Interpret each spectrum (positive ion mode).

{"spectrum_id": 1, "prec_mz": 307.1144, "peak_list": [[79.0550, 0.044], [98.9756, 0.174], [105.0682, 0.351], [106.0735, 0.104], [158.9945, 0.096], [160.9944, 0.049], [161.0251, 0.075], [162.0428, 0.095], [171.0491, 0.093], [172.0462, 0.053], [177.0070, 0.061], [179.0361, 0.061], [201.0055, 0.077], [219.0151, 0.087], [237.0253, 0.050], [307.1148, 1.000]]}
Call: Ion formula probably C14H20NaO6+. This scan alone may not settle the call. RT 201 s.

{"spectrum_id": 2, "prec_mz": 955.1063, "peak_list": [[153.0173, 1.000, "C7H5O4+"], [154.0198, 0.093], [237.0379, 0.035], [259.0223, 0.027], [261.0385, 0.123, "C13H9O6+"], [262.0425, 0.026], [297.0608, 0.101, "C13H13O8+"], [315.0708, 0.028], [427.0285, 0.314, "C20H11O11+"], [428.0314, 0.064], [445.0401, 0.160], [446.0430, 0.047], [453.0086, 0.237], [454.0137, 0.043], [467.0811, 0.167], [468.0877, 0.029], [471.0197, 0.176], [472.0238, 0.036]]}
Call: Tentatively O=C(OC1OC2COC(=O)c3cc(O)c(O)c(O)c3-c3c(cc(Oc4c(C(=O)O)cc(O)c(O)c4O)c(O)c3O)C(=O)OC2C(OC(=O)c2cc(O)c(O)c(O)c2)C1O)c1cc(O)c(O)c(O)c1 or a related isomer (C41H30O27, [M+H]+). Likely class: Tannins. (p = 0.52). RT 197 s.

{"spectrum_id": 3, "prec_mz": 977.0864, "peak_list": [[153.0171, 0.416, "C7H5O4+"], [154.0204, 0.094], [261.0393, 0.121, "C13H9O6+"], [427.0291, 0.156], [428.0363, 0.064], [445.0417, 0.086], [446.0426, 0.090], [453.0089, 0.104], [454.0151, 0.084], [471.0213, 0.143], [493.0027, 0.075], [507.0802, 0.050], [529.0211, 0.059], [655.0527, 0.039], [807.0634, 0.154], [808.0697, 0.056], [975.0634, 0.042], [977.0876, 1.000, "C41H30NaO27+ (precursor)"]]}
Call: Likely formula C41H30O27 ([M+Na]+, ion C41H30NaO27+). Likely class: Tannins. (p = 0.92). RT 198 s.
Ranked candidates for C41H30O27 [M+Na]+: 0.08 O=CC(OC(=O)c1cc(O)c(O)c(O)c1)C(OC(=O)c1cc(O)c(O)c(O)c1)C1OC(=O)c2cc(O)c(O)c(O)c2-c2c(cc(Oc3c(C(=O)O)cc(O)c(O)c3O)c(O)c2O)C(=O)OCC1O; 0.05 O=C(OC1C(O)OC2COC(=O)c3cc(Oc4c(C(=O)O)cc(O)c(O)c4O)c(O)c(O)c3-c3c(cc(O)c(O)c3O)C(=O)OC2C1OC(=O)c1cc(O)c(O)c(O)c1)c1cc(O)c(O)c(O)c1; 0.05 O=C(OC1C(O)OC2COC(=O)c3c(Oc4c(C(=O)O)cc(O)c(O)c4O)cc(O)c(O)c3-c3c(cc(O)c(O)c3O)C(=O)OC2C1OC(=O)c1cc(O)c(O)c(O)c1)c1cc(O)c(O)c(O)c1; 0.82 something else

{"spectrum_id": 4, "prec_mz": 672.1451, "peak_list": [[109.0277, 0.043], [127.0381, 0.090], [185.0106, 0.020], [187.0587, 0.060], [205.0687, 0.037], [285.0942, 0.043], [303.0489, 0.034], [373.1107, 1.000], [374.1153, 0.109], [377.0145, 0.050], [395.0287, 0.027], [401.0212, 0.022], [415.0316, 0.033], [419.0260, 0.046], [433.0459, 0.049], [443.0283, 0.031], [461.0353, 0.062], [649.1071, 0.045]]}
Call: Candidate ion formulas, none certain: C27H30NO19+ (score 0.15, explains 96%). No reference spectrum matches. RT 261 s.

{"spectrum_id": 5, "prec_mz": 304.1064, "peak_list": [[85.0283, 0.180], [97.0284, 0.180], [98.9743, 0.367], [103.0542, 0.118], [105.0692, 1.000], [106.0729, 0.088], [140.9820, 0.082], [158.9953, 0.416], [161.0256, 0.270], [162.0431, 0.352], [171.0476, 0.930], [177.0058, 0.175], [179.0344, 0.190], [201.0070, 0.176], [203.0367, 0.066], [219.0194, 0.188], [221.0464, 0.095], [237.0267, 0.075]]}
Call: Reads as calcium adduct ion (CaC11H22NO6+). (p = 0.52). RT 200 s.

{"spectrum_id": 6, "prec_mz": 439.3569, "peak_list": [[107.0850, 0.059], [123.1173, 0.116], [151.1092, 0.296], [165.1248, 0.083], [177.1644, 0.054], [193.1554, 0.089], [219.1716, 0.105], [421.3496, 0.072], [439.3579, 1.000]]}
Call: Composition C30H47O2+; not identified further. This scan alone may not settle the call. RT 540 s.

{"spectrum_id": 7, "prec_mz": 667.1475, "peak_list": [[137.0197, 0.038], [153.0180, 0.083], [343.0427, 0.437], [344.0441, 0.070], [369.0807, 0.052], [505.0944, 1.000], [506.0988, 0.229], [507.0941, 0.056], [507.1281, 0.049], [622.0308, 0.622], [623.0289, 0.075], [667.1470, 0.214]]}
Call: Losses from the precursor: C6H10O5 to 505.0944, C12H20O10 to 343.0427. No formula scored well. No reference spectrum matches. RT 188 s.

{"spectrum_id": 8, "prec_mz": 937.0930, "peak_list": [[127.0378, 0.033], [153.0168, 1.000, "C7H5O4+"], [154.0200, 0.070], [261.0375, 0.143, "C13H9O6+"], [277.0316, 0.065, "C13H9O7+"], [303.0103, 0.058], [427.0294, 0.701], [428.0302, 0.122], [445.0416, 0.109], [446.0391, 0.038], [453.0085, 0.498], [454.0111, 0.108], [467.0814, 0.054], [471.0213, 0.297, "C14H15O18+"], [472.0201, 0.079], [597.0496, 0.344], [598.0569, 0.092], [599.0584, 0.035]]}
Call: Likely formula C41H28O26 ([M+H]+, ion C41H29O26+). (p = 0.81). RT 190 s.
Ranked candidates for C41H28O26 [M+H]+: 0.11 O=C(OC1C(O)OC2COC(=O)c3cc4c(c(O)c3-c3c(cc(O)c(O)c3O)C(=O)OC2C1OC(=O)c1cc(O)c(O)c(O)c1)OC(=O)c1cc(O)c(O)c(O)c1O4)c1cc(O)c(O)c(O)c1 (in silico); 0.89 something else

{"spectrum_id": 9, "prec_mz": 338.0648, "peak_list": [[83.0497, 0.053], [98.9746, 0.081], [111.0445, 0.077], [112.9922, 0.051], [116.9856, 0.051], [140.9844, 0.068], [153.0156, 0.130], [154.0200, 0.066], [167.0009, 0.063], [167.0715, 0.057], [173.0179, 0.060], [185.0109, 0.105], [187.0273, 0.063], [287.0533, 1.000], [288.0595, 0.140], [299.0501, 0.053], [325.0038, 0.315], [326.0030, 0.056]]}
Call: Fragments with one fitting formula: 111.0445 C6H7O2+, 83.0497 C5H7O+. No formula scored well. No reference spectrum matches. RT 271 s.

{"spectrum_id": 10, "prec_mz": 615.0631, "peak_list": [[127.0393, 0.065, "C6H7O3+"], [139.0377, 0.087, "C7H7O3+"], [153.0170, 0.196, "C7H5O4+"], [166.9972, 0.055], [185.0093, 0.052], [287.0177, 0.078], [287.0539, 0.104, "C15H11O6+"], [288.0612, 0.065], [289.0685, 0.074, "C15H13O6+"], [435.0020, 0.188, "C14H11O16+"], [435.9965, 0.055], [453.0066, 1.000], [454.0175, 0.211], [471.0174, 0.262, "C21H11O13+"], [472.0179, 0.057]]}
Call: Ion formula probably C27H19O17+. (p = 0.74). RT 186 s.

{"spectrum_id": 11, "prec_mz": 477.1396, "peak_list": [[300.0617, 0.420], [301.0656, 0.054], [315.0862, 1.000, "C17H15O6+"], [316.0871, 0.232]]}
Call: Likely cirsimarin, COc1cc2oc(-c3ccc(OC4OC(CO)C(O)C(O)C4O)cc3)cc(=O)c2c(O)c1OC or a close isomer (C23H24O11, [M+H]+). Likely class: Flavonoids. (p = 0.79). RT 283 s.

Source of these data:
Source given for the study: food metagenome
Instrument: maXis
Preparation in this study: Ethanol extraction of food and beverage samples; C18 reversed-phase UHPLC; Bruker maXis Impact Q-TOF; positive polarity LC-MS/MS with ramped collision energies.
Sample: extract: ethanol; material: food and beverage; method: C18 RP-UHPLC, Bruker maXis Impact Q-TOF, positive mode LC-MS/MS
Study: Global Foodomics dataset 3500
